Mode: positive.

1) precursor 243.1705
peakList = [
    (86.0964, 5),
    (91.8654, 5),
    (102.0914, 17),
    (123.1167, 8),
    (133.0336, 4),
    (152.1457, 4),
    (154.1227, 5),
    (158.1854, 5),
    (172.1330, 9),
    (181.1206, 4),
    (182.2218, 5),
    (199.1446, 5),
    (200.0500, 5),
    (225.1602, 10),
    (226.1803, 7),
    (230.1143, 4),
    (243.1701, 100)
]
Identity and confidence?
Best ion formula, uncertain: C12H23N2O3+. Confidence 0.61. RT = 154 s.
Fragment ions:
86.0964 = C5H12N+
102.0914 = C5H12NO+
123.1167 = C9H15+
154.1227 = C9H16NO+
172.1330 = C9H18NO2+
199.1446 = C10H19N2O2+
225.1602 = C12H21N2O2+
243.1701 = C12H23N2O3+ precursor

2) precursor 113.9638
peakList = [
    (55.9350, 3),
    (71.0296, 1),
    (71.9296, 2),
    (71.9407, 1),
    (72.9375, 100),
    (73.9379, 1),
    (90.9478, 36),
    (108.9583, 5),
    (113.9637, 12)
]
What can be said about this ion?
Reads as iron adduct ion (FeC2H4NO+). Confidence 0.97. RT = 155 s

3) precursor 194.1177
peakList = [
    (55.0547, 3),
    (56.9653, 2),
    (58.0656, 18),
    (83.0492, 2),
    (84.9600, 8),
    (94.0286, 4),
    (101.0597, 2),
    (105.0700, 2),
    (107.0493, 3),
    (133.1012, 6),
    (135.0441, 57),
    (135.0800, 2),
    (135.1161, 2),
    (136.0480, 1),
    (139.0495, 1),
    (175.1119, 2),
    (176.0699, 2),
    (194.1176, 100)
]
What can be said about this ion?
[M]+ of C11H16NO2; best candidate, uncertain: (4-carboxyphenyl)methyl-trimethylazanium, C[N+](C)(C)Cc1ccc(C(=O)O)cc1. Confidence 0.55. RT = 156 s.
Fragment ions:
55.0547 = C4H7+
58.0656 = C3H8N+
94.0286 = C5H4NO+
101.0597 = C5H9O2+
107.0493 = C7H7O+
133.1012 = C10H13+
135.0441 = C8H7O2+
194.1176 = C11H16NO2+ precursor
Candidates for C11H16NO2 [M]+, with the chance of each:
(4-carboxyphenyl)methyl-trimethylazanium, C[N+](C)(C)Cc1ccc(C(=O)O)cc1 (0.55)
(3-carboxyphenyl)methyl-trimethylazanium, C[N+](C)(C)Cc1cccc(C(=O)O)c1 (0.06)
none of these (0.39)

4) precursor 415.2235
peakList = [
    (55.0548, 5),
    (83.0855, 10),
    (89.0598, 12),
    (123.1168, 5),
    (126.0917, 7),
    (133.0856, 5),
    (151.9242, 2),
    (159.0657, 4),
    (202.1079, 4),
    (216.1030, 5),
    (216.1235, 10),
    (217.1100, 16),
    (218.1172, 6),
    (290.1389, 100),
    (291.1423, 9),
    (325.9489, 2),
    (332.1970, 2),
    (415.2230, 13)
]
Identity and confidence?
Candidate ion formulas, none certain: C23H31N2O5+ (74% of fragment height). Fragments with one fitting formula: 133.0856 C6H13O3+, 126.0917 C7H12NO+, 123.1168 C9H15+, 89.0598 C4H9O2+, 83.0855 C6H11+. RT = 156 s

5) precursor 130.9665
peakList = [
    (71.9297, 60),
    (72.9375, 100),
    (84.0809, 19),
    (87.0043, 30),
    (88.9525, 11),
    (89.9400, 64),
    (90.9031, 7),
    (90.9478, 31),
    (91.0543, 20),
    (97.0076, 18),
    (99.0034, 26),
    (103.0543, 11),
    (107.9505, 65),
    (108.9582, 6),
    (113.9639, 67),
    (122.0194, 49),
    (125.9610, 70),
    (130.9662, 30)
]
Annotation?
Reads as iron adduct ion (FeC2H5NO2+). Confidence 0.97. RT = 157 s

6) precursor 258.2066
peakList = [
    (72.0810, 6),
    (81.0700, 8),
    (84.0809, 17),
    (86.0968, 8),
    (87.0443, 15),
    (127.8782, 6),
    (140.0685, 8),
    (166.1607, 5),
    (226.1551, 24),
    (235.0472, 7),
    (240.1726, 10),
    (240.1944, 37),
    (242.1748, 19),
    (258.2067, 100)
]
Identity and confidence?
Ion C14H28NO3+, likely [M+H]+ of C14H27NO3; structure open. RT = 159 s

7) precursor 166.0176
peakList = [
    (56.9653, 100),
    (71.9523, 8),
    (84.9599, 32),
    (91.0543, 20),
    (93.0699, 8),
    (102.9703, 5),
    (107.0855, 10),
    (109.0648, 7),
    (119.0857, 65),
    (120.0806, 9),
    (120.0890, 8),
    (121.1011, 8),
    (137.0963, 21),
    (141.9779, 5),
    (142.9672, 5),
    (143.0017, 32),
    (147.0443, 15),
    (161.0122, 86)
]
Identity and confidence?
Reads as calcium adduct ion (CaC6H8NO2+). Confidence 0.61. RT = 159 s

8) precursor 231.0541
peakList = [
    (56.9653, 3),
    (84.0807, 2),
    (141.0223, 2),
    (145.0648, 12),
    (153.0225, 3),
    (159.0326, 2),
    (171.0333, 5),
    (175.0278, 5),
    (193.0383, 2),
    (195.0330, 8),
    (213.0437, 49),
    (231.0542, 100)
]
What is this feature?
Reads as calcium adduct ion (CaC8H15O5+). Confidence 0.84. RT = 160 s

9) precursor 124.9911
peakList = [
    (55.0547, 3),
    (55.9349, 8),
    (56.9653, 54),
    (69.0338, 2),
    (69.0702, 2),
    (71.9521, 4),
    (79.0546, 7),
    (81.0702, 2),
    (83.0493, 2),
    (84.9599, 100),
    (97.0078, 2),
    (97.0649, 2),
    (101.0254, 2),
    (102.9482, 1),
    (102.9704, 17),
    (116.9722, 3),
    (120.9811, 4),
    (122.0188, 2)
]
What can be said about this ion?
Reads as inorganic or metal-containing ion. Confidence 0.80. RT = 161 s

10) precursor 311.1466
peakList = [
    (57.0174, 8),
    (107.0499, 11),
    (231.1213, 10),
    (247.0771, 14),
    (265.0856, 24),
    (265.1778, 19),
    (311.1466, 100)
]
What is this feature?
Best ion formula, uncertain: C14H24NaO6+. This scan alone may not settle the call. RT = 161 s

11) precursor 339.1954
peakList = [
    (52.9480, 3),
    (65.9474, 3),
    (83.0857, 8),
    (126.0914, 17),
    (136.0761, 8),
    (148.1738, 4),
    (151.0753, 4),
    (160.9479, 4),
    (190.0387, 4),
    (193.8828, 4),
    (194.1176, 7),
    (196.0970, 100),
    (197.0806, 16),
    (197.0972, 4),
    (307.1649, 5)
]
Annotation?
Fragments with one fitting formula: 136.0761 C8H10NO+, 126.0914 C7H12NO+, 83.0857 C6H11+. RT = 167 s

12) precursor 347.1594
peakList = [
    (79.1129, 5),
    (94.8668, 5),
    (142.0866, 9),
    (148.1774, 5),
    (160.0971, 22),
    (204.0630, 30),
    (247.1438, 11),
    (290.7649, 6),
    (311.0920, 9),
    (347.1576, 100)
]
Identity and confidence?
Fragments with one fitting formula: 160.0971 C7H14NO3+, 142.0866 C7H12NO2+. RT = 167 s

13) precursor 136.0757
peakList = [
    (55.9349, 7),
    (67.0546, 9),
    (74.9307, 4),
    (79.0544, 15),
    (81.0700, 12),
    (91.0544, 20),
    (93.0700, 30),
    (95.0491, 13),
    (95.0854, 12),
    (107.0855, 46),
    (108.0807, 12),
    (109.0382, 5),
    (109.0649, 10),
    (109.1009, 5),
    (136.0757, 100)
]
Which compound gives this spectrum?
Composition C8H10NO+; not identified further. Confidence 1.00. RT = 168 s.
Fragment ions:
67.0546 = C5H7+
79.0544 = C6H7+
81.0700 = C6H9+
91.0544 = C7H7+
93.0700 = C7H9+
95.0491 = C6H7O+
108.0807 = C7H10N+
109.0649 = C7H9O+
136.0757 = C8H10NO+ precursor

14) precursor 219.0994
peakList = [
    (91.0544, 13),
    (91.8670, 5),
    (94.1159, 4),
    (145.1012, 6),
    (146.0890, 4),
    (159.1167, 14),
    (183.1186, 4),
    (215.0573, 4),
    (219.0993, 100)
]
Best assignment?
Composition C11H16NaO3+; not identified further. Another ion of the same compound would help confirm this. RT = 173 s

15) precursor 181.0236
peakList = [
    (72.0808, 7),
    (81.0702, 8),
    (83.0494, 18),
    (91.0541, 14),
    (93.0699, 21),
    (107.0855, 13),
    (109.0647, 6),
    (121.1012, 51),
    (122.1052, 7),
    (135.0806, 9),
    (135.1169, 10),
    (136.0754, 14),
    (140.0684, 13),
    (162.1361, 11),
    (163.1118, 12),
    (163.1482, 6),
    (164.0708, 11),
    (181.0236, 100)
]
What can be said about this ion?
No annotation. RT = 174 s

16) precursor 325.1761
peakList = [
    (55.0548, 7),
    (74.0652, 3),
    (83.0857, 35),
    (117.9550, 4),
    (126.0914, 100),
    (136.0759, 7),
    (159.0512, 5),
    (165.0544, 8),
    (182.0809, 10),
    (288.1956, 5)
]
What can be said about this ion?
Best ion formula, uncertain: C16H25N2O5+. Confidence 0.58. RT = 174 s.
Fragment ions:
55.0548 = C4H7+
83.0857 = C6H11+
126.0914 = C7H12NO+
136.0759 = C8H10NO+
165.0544 = C9H9O3+
182.0809 = C9H12NO3+

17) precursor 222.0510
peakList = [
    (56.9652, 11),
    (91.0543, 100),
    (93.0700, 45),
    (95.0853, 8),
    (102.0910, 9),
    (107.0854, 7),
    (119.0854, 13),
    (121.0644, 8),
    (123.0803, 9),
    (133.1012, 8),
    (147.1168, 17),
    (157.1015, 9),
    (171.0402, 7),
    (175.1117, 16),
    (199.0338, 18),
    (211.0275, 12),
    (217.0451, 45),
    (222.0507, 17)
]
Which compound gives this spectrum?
Fragments with one fitting formula: 102.0910 C5H12NO+, 91.0543 C7H7+. RT = 175 s

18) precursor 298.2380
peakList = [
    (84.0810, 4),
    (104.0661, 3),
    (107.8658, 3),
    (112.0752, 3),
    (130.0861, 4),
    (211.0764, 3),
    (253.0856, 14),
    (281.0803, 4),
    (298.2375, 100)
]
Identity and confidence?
Best ion formula, uncertain: C17H32NO3+. This scan alone may not settle the call. RT = 176 s

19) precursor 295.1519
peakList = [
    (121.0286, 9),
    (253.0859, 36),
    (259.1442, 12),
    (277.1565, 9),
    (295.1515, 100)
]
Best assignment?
Best ion formula, uncertain: C14H24NaO5+. This scan alone may not settle the call. RT = 177 s

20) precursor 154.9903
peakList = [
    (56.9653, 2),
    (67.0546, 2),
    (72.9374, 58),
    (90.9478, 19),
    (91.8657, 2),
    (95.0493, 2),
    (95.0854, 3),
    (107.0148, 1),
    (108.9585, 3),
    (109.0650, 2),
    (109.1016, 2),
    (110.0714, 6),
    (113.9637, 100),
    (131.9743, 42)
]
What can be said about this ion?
Reads as inorganic or metal-containing ion. Confidence 0.80. RT = 178 s

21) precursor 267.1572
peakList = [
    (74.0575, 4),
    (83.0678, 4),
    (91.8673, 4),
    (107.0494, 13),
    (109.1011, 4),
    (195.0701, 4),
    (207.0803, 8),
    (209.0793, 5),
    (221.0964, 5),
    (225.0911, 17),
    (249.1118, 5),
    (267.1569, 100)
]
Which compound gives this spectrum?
Best ion formula, uncertain: C13H24NaO4+. Another ion of the same compound would help confirm this. RT = 180 s

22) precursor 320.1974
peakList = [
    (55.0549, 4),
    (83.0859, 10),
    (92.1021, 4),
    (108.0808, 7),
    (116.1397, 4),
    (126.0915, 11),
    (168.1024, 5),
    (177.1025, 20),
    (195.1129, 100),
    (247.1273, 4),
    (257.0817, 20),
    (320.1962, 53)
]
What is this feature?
Candidate ion formulas, none certain: C17H26N3O3+ (68% of fragment height). Fragments with one fitting formula: 168.1024 C9H14NO2+, 126.0915 C7H12NO+, 108.0808 C7H10N+, 83.0859 C6H11+. RT = 181 s

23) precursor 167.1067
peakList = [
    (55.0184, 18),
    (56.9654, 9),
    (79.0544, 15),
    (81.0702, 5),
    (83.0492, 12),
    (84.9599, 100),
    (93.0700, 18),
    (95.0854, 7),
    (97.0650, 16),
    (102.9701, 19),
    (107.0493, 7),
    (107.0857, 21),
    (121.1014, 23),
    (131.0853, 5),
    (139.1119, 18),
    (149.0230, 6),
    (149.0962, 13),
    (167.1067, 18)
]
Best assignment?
Composition C10H15O2+; not identified further. Confidence 0.97. RT = 182 s.
Fragment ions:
55.0184 = C3H3O+
79.0544 = C6H7+
81.0702 = C6H9+
83.0492 = C5H7O+
93.0700 = C7H9+
95.0854 = C7H11+
97.0650 = C6H9O+
107.0493 = C7H7O+
107.0857 = C8H11+
121.1014 = C9H13+
131.0853 = C10H11+
139.1119 = C9H15O+
149.0962 = C10H13O+
167.1067 = C10H15O2+ precursor
Candidates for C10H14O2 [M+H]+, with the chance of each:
Camphorquinone, CC12CCC(C(=O)C1=O)C2(C)C (0.38)
none of these (0.62)

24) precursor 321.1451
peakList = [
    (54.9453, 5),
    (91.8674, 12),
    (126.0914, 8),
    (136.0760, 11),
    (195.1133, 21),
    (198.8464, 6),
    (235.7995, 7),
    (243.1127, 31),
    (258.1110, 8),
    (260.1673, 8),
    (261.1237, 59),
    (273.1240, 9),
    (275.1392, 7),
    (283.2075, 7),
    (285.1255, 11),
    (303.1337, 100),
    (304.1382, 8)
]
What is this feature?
Ion C16H21N2O5+, likely [M+H]+ of C16H20N2O5; structure open. Confidence 0.79. RT = 182 s.
Fragment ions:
126.0914 = C7H12NO+
136.0760 = C8H10NO+
195.1133 = C10H15N2O2+
243.1127 = C14H15N2O2+
261.1237 = C14H17N2O3+
273.1240 = C15H17N2O3+
275.1392 = C15H19N2O3+
303.1337 = C16H19N2O4+

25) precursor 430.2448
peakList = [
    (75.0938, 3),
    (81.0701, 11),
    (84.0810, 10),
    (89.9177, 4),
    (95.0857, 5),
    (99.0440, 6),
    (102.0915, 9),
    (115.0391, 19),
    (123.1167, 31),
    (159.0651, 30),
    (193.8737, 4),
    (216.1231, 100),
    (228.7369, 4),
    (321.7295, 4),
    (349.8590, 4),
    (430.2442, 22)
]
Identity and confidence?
Likely COC(=O)CCC(=O)OCCN1C(C)(C)CC(OC(=O)CCC(=O)OC)CC1(C)C (C21H35NO8, [M+H]+). Confidence 0.76. RT = 184 s.
Fragment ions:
81.0701 = C6H9+
84.0810 = C5H10N+ tetrahydropyridinium (piperidine type)
95.0857 = C7H11+
99.0440 = C5H7O2+
102.0915 = C5H12NO+
115.0391 = C5H7O3+ (*C(=O)CCC(=O)OC)
123.1167 = C9H15+
159.0651 = C7H11O4+ (*CCOC(=O)CCC(=O)OC)
216.1231 = C10H18NO4+
430.2442 = C21H36NO8+ precursor
Candidates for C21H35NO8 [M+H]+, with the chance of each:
COC(=O)CCC(=O)OCCN1C(C)(C)CC(OC(=O)CCC(=O)OC)CC1(C)C (0.76)
none of these (0.24)

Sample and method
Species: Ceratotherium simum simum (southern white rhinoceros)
Acquired on: Q Exactive
Study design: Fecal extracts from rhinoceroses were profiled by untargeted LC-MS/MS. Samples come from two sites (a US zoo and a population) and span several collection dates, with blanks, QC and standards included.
Health: healthy
Sex: female
Material: feces
Method: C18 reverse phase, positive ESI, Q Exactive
Extract: methanol-water (1:1)
Setting: zoo
Latitude and longitude as deposited: 32.88 N, 117.23 W
Title: SD Zoo - Rhino fecal samples 2019
